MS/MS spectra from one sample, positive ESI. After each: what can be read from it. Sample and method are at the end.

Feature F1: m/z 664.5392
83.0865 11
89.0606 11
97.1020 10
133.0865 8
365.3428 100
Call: Ranked ion formulas (unconfirmed): C36H74NO9+ 0.81. If right, neutral C36H70O9, [M+NH4]+. Assuming C36H74NO9+: peaks explained: 365.3428 C24H45O2+, 97.1020 C7H13+, 83.0865 C6H11+. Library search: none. Eluted at 8.9 min.

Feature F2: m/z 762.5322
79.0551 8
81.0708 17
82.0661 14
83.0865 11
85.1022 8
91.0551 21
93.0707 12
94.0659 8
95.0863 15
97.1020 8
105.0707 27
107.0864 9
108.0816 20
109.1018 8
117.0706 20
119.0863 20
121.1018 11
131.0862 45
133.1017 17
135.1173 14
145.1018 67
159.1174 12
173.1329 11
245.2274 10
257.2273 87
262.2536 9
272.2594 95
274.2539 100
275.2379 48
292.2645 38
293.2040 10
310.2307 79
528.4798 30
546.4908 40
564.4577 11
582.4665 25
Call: Low-mass fragments fit 173.1329 C13H17+, 159.1174 C12H15+, 145.1018 C11H13+, 135.1173 C10H15+, 133.1017 C10H13+, 131.0862 C10H11+, 121.1018 C9H13+, 119.0863 C9H11+, 117.0706 C9H9+, 109.1018 C8H13+, 108.0816 C7H10N+, 107.0864 C8H11+, 105.0707 C8H9+, 97.1020 C7H13+, 95.0863 C7H11+, 94.0659 C6H8N+, 93.0707 C7H9+, 91.0551 C7H7+, 85.1022 C6H13+, 83.0865 C6H11+, 82.0661 C5H8N+, 81.0708 C6H9+, 79.0551 C6H7+. Commonly read as 91.0551 (benzyl or tropylium), though other structures fit. Formula: undetermined. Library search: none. Eluted at 8.9 min.

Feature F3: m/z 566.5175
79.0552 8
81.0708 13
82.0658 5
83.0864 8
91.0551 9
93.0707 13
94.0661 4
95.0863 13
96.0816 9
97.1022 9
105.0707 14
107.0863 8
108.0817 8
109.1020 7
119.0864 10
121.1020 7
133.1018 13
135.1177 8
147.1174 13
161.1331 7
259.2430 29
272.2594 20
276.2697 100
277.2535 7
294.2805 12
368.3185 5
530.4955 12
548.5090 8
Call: C35H68NO4+; most likely C35H67NO4 as [M+H]+. No structure assigned. Eluted at 9.0 min.
Annotated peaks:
  79.0552 C6H7+
  81.0708 C6H9+
  82.0658 C5H8N+
  83.0864 C6H11+
  91.0551 C7H7+
  93.0707 C7H9+
  94.0661 C6H8N+
  95.0863 C7H11+
  96.0816 C6H10N+
  97.1022 C7H13+
  105.0707 C8H9+
  107.0863 C8H11+
  108.0817 C7H10N+
  109.1020 C8H13+
  119.0864 C9H11+
  121.1020 C9H13+
  133.1018 C10H13+
  135.1177 C10H15+
  147.1174 C11H15+
  161.1331 C12H17+
  259.2430 C19H31+
  272.2594 C16H34NO2+
  276.2697 C19H34N+
  277.2535 C19H33O+
  294.2805 C19H36NO+
  368.3185 C22H42NO3+
  530.4955 C35H64NO2+ loss of 2 H2O
  548.5090 C35H66NO3+ loss of H2O

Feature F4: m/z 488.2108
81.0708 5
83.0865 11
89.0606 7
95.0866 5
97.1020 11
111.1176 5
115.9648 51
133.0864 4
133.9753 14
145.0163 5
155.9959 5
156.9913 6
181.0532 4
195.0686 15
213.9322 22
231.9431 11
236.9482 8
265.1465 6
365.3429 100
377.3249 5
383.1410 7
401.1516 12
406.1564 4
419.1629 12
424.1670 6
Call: Low-mass fragments fit 111.1176 C8H15+, 97.1020 C7H13+, 95.0866 C7H11+, 89.0606 C4H9O2+, 83.0865 C6H11+. Formula: undetermined. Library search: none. Eluted at 8.9 min.

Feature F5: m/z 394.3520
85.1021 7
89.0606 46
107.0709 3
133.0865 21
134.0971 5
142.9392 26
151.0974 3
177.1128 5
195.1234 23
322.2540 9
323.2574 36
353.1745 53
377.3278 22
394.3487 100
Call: Low-mass fragments fit 151.0974 C6H15O4+, 134.0971 C9H12N+, 133.0865 C6H13O3+, 107.0709 C4H11O3+, 89.0606 C4H9O2+, 85.1021 C6H13+. Commonly read as 133.0865 (polyethylene glycol unit), 89.0606 (polyethylene glycol unit), though other structures fit. Formula: undetermined. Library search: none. Eluted at 8.9 min.

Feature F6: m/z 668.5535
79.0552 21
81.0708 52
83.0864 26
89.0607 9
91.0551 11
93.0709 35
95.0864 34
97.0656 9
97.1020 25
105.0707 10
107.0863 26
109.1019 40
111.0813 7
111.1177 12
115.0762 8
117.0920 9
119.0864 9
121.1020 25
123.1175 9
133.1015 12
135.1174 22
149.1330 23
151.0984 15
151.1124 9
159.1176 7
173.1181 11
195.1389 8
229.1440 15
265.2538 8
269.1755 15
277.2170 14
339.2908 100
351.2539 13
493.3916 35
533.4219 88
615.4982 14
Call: Low-mass fragments fit 173.1181 C9H17O3+, 159.1176 C12H15+, 151.1124 C10H15O+, 151.0984 C7H11N4+, 149.1330 C11H17+, 135.1174 C10H15+, 133.1015 C10H13+, 123.1175 C9H15+, 121.1020 C9H13+, 119.0864 C9H11+, 117.0920 C6H13O2+, 115.0762 C6H11O2+, 111.1177 C8H15+, 111.0813 C7H11O+, 109.1019 C8H13+, 107.0863 C8H11+, 105.0707 C8H9+, 97.1020 C7H13+, 97.0656 C6H9O+, 95.0864 C7H11+, 93.0709 C7H9+, 91.0551 C7H7+, 89.0607 C4H9O2+, 83.0864 C6H11+, 81.0708 C6H9+, 79.0552 C6H7+. Formula: undetermined. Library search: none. Eluted at 9.0 min.

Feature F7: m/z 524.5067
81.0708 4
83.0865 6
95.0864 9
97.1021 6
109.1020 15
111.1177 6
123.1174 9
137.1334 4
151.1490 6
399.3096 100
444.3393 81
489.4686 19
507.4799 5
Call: Ion formula probably C33H66NO3+. A better scan would help confirm this. Much of the strong signal is not assigned to this ion. Eluted at 9.1 min.

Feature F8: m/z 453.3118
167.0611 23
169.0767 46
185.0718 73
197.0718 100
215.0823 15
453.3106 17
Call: Ranked ion formulas (unconfirmed): C28H41N2O3+ 0.34. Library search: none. Eluted at 9.0 min.

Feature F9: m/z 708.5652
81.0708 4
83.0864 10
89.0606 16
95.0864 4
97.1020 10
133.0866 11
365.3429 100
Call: Ranked ion formulas (unconfirmed): C38H78NO10+ 0.85. If right, neutral C38H74O10, [M+NH4]+. Assuming C38H78NO10+: main product ions: 365.3429 C24H45O2+, 97.1020 C7H13+, 95.0864 C7H11+, 83.0864 C6H11+, 81.0708 C6H9+. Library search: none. Eluted at 8.9 min.

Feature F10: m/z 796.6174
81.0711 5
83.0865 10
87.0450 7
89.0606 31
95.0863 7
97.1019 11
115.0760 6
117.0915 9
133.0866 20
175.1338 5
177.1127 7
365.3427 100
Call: Ion formula probably C42H86NO12+. Eluted at 8.9 min.
Annotated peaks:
  81.0711 C6H9+
  83.0865 C6H11+
  87.0450 C4H7O2+
  95.0863 C7H11+
  97.1019 C7H13+
  115.0760 C6H11O2+
  117.0915 C6H13O2+
  175.1338 C9H19O3+
  365.3427 C24H45O2+

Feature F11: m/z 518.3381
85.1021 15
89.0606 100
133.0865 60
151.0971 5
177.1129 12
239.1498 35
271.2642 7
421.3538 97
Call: Likely CCCCCCCCCCCCCOCCOCCOCCOCCOCCOS(=O)(=O)O or a close isomer (C23H48O9S, [M+NH4]+). Eluted at 8.9 min.
Chance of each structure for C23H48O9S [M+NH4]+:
  CCCCCCCCCCCCCOCCOCCOCCOCCOCCOS(=O)(=O)O 0.70
  none of these 0.30
Annotated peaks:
  85.1021 C6H13+
  89.0606 C4H9O2+
  133.0865 C6H13O3+
  151.0971 C6H15O4+
  177.1129 C8H17O4+
  239.1498 C10H23O6+
  271.2642 C17H35O2+
  421.3538 C23H49O6+ loss of H3NO3S

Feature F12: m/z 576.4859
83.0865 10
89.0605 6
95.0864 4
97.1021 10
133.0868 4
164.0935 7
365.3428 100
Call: Low-mass fragments fit 97.1021 C7H13+, 89.0605 C4H9O2+, 83.0865 C6H11+. Formula: undetermined. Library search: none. Eluted at 8.9 min.

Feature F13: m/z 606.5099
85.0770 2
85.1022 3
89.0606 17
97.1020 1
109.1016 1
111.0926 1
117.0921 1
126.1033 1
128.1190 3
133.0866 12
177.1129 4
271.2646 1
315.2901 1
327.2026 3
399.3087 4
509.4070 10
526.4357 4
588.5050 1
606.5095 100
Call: C35H69NNaO5+; most likely C35H69NO5 as [M+Na]+. No structure assigned. This ion alone may not settle the call. Eluted at 9.0 min.
Annotated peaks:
  85.1022 C6H13+
  97.1020 C7H13+
  109.1016 C8H13+
  117.0921 C6H13O2+
  271.2646 C17H35O2+
  315.2901 C19H39O3+
  399.3087 C21H44NaO5+
  606.5095 C35H69NNaO5+ precursor

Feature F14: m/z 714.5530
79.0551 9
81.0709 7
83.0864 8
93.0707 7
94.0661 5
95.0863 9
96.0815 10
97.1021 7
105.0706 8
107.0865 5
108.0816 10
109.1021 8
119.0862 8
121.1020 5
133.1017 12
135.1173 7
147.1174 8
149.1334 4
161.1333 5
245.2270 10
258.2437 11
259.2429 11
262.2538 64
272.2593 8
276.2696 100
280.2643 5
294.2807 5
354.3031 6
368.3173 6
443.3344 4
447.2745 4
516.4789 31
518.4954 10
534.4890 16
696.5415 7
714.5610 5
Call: C40H76NO9+; most likely C40H75NO9 as [M+H]+. No structure assigned. Eluted at 8.9 min.
Annotated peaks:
  79.0551 C6H7+
  81.0709 C6H9+
  83.0864 C6H11+
  93.0707 C7H9+
  94.0661 C6H8N+
  95.0863 C7H11+
  96.0815 C6H10N+
  97.1021 C7H13+
  105.0706 C8H9+
  107.0865 C8H11+
  108.0816 C7H10N+
  109.1021 C8H13+
  119.0862 C9H11+
  121.1020 C9H13+
  133.1017 C10H13+
  135.1173 C10H15+
  147.1174 C11H15+
  149.1334 C11H17+
  161.1333 C12H17+
  245.2270 C18H29+
  258.2437 C15H32NO2+
  259.2429 C19H31+
  262.2538 C18H32N+
  272.2593 C16H34NO2+
  276.2696 C19H34N+
  280.2643 C18H34NO+
  294.2807 C19H36NO+
  354.3031 C21H40NO3+
  368.3173 C22H42NO3+
  516.4789 C34H62NO2+
  518.4954 C34H64NO2+
  534.4890 C34H64NO3+
  714.5610 C40H76NO9+ precursor

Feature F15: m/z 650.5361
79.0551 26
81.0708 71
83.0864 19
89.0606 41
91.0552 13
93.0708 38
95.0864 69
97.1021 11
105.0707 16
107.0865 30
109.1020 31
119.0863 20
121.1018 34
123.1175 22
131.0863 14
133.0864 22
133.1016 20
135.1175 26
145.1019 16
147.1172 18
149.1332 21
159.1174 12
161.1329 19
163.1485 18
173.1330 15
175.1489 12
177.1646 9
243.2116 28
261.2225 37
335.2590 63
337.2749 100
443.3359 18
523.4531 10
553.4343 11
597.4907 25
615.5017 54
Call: Ion formula probably C39H72NO6+. The call may need more than this one scan. Eluted at 9.0 min.
Annotated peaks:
  79.0551 C6H7+
  81.0708 C6H9+
  83.0864 C6H11+
  91.0552 C7H7+
  93.0708 C7H9+
  95.0864 C7H11+
  97.1021 C7H13+
  105.0707 C8H9+
  107.0865 C8H11+
  109.1020 C8H13+
  119.0863 C9H11+
  121.1018 C9H13+
  123.1175 C9H15+
  131.0863 C10H11+
  133.1016 C10H13+
  135.1175 C10H15+
  145.1019 C11H13+
  147.1172 C11H15+
  149.1332 C11H17+
  159.1174 C12H15+
  161.1329 C12H17+
  163.1485 C12H19+
  173.1330 C13H17+
  175.1489 C13H19+
  177.1646 C13H21+
  243.2116 C18H27+
  261.2225 C18H29O+
  335.2590 C21H35O3+
  337.2749 C21H37O3+
  523.4531 C36H59O2+
  597.4907 C39H65O4+ loss of 2 H2O + NH3
  615.5017 C39H67O5+ loss of H2O + NH3

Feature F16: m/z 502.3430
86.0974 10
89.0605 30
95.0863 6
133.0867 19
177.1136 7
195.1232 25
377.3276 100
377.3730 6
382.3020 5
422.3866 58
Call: Neutral losses: SO3 to 422.3866. Low-mass fragments fit 133.0867 C6H13O3+, 95.0863 C7H11+, 89.0605 C4H9O2+, 86.0974 C5H12N+. Commonly read as 133.0867 (polyethylene glycol unit), 89.0605 (polyethylene glycol unit), though other structures fit. Formula: undetermined. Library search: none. Eluted at 9.0 min.

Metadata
The study covers: Epicoccum, Bacillus
Mass spectrometer: Q Exactive
Study design: Crude extracts of fungal and bacterial strains isolated from citrus trees under high citrus greening (HLB) pressure were profiled by LC-MS. All strains inhibited Liberibacter crescens in vitro. The design has no replicated comparison groups.
Preparation in this study: Crude extracts of 1 L cultures grown for 1 week; analysed on a Q Exactive mass spectrometer.
Setting: light
Time: 1 week
Material: crude extract of culture
Title: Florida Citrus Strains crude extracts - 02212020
Keywords: citrus
